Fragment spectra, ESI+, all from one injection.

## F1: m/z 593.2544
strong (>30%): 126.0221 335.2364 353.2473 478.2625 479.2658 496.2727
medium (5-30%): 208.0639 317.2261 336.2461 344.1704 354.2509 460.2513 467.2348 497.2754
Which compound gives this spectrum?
Tentative composition C26H45N2O9S2+. Another ion of the same compound would help confirm this. Estimated probability 0.50. tR 3.8 min.
Assigned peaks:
  126.0221 C2H8NO3S+
  208.0639 C7H14NO4S+
  460.2513 C22H38NO9+
  478.2625 C23H44NO5S2+
  496.2727 C26H42NO6S+ (H3NO3S lost)

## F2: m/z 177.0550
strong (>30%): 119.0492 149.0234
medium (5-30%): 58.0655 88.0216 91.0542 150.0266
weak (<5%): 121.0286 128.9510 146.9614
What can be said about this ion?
Likely Monoethyl phthalate, CCOC(=O)c1ccccc1C(=O)O (C10H10O4, [M+H-H2O]+). Estimated probability 0.74. tR 4.4 min.
Assigned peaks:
  91.0542 C7H7+ (C3H2O3 lost)
  119.0492 C8H7O+ (C2H2O2 lost)
  149.0234 C8H5O3+ (C2H4 lost)
Ranked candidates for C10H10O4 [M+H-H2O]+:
  0.74 Monoethyl phthalate, CCOC(=O)c1ccccc1C(=O)O
  0.26 none of these

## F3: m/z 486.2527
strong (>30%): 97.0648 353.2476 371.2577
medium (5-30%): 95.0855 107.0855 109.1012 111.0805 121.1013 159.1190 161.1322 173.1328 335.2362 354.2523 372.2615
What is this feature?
Ion C24H40NO7S+, likely [M+NH4]+ of C24H36O7S; structure open. tR 4.2 min.

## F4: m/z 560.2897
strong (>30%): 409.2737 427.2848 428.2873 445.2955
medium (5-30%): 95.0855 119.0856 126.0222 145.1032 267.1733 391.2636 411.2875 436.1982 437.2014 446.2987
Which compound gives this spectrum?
Tentative composition C27H46NO9S+. Another ion of the same compound would help confirm this. Estimated probability 0.87. tR 3.7 min.
Assigned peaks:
  95.0855 C7H11+
  119.0856 C9H11+
  267.1733 C19H23O+
  391.2636 C24H39O2S+
  427.2848 C24H43O4S+
  436.1982 C19H34NO8S+
  445.2955 C24H45O5S+

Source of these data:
Species: Mus musculus
Acquired on: Q-Exactive
Preparation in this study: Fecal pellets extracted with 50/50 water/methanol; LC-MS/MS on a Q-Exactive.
Run details: extract: 50/50 water/methanol; medium: high-fat diet; genotype: LDLR knockout; setting: On counter; time: collection 11; material: feces; cage: 8; latitude and longitude as deposited: 32.84 N, 117.26 W; dose: 6 weeks; treatment: room air control
Study: Mouse Fecal Metabolites
MassIVE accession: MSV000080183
